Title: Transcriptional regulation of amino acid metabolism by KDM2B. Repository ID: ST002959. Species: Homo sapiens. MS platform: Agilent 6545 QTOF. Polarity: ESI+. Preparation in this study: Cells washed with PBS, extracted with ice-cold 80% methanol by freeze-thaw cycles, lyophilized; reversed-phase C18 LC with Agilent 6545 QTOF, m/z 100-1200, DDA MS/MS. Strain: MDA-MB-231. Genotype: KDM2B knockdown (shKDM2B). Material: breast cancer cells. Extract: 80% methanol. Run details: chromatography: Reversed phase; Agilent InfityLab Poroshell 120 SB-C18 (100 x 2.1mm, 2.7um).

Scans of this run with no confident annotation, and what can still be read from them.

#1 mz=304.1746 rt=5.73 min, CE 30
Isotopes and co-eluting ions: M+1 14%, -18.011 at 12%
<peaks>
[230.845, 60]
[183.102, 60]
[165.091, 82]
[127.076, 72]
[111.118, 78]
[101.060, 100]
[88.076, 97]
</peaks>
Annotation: Ion formula probably C14H26NO6+. (p = 0.70).
Ranked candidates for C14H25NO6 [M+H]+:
CCOC(=O)CN(CCCC(=O)OC)C(=O)OC(C)(C)C, p=0.19
something else, p=0.81

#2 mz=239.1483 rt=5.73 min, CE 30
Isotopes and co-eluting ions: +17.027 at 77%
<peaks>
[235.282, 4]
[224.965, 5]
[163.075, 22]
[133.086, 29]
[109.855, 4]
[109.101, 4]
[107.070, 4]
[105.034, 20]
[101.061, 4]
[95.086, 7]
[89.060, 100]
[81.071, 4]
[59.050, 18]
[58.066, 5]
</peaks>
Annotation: Main product ions: 133.086 C6H13O3+, 105.034 C7H5O+, 89.060 C4H9O2+, 59.050 C3H7O+. Tentatively pentaethylene glycol, OCCOCCOCCOCCOCCO (C10H22O6, [M+H]+). Likely class: Organooxygen compounds. (p = 0.64).
Ranked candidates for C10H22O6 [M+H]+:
pentaethylene glycol, OCCOCCOCCOCCOCCO, p=0.64
something else, p=0.36

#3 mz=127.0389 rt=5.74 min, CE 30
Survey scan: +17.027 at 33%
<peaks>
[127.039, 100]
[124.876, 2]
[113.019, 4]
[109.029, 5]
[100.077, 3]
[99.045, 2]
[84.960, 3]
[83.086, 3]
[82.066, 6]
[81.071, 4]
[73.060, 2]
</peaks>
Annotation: Ion formula probably C6H7O3+. A better scan would help confirm this.

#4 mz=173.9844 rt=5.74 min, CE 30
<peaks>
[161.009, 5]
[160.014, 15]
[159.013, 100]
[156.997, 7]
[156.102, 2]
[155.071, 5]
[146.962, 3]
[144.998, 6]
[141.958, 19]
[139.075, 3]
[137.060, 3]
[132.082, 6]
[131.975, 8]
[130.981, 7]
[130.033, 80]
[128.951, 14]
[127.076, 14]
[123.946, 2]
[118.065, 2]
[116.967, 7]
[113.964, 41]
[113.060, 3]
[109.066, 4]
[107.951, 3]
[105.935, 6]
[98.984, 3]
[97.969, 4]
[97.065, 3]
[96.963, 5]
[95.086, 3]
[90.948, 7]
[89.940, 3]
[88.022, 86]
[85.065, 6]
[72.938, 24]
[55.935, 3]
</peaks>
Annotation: Reads as inorganic or metal-containing ion. (p = 0.80)

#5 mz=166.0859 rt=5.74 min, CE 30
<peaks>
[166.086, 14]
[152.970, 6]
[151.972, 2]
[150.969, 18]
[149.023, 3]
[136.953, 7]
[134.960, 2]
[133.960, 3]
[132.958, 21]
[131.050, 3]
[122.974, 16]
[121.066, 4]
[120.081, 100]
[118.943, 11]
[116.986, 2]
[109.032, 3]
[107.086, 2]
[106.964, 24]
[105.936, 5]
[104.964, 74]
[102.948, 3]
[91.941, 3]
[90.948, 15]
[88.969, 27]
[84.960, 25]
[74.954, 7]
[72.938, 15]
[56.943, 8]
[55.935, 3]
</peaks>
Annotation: Fragments: 121.066 C8H9O+, 120.081 C8H10N+. [M+H]+ of C9H11NO2, probably Phenylalanine, NC(Cc1ccccc1)C(=O)O. Some main peaks are unassigned, so the spectrum may be mixed.

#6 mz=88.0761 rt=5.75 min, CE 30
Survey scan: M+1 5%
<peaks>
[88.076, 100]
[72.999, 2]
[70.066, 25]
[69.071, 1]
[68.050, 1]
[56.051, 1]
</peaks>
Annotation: Ion formula C4H10NO+; adduct and structure open. (p = 0.92).
Ranked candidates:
Diethanolamine, OCCNCCO as [M+H-H2O]+, p=0.28
1,2-dimethylaziridin-2-ol, CN1CC1(C)O as [M+H]+, p=0.05
2-(1-Aziridinyl)ethanol, OCCN1CC1 as [M+H]+, p=0.04
something else, p=0.63

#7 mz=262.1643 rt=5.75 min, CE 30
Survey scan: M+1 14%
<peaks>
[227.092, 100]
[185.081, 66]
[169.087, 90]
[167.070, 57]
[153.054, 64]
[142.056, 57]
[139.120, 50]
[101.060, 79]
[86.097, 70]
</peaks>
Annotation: Ion formula C12H24NO5+; adduct and structure open. A better scan would help confirm this.

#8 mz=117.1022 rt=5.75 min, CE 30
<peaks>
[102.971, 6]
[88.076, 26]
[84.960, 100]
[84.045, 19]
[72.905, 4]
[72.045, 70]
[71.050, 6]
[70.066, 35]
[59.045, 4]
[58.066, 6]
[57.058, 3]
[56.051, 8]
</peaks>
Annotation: Main product ions: 88.076 C4H10NO+, 72.045 C3H6NO+, 70.066 C4H8N+. C5H13N2O+; most likely C5H12N2O as [M+H]+. No structure assigned. (p = 0.89) The spectrum may be mixed.
Ranked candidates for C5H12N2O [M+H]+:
Tetramethylurea, CN(C)C(=O)N(C)C, p=0.39
something else, p=0.61
